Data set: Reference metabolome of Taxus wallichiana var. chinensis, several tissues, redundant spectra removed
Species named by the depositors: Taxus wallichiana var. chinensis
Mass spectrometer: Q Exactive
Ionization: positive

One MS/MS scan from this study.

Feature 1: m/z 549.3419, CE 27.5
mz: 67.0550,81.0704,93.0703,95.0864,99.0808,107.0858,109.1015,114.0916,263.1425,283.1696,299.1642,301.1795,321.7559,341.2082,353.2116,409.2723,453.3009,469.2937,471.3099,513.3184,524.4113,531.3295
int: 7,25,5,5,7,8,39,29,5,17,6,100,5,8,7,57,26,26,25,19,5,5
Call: C31H49O8+; most likely C31H48O8 as [M+H]+. No structure assigned. Class: Steroids and steroid derivatives.
Peak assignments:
- m/z 67.0550 C5H7+
- m/z 81.0704 C6H9+
- m/z 93.0703 C7H9+
- m/z 95.0864 C7H11+
- m/z 99.0808 C6H11O+
- m/z 107.0858 C8H11+
- m/z 109.1015 C8H13+
- m/z 263.1425 C19H19O+
- m/z 283.1696 C19H23O2+
- m/z 299.1642 C19H23O3+
- m/z 301.1795 C19H25O3+
- m/z 453.3009 C29H41O4+ (loss of C2H8O4)
- m/z 471.3099 C29H43O5+ (loss of C2H6O3)
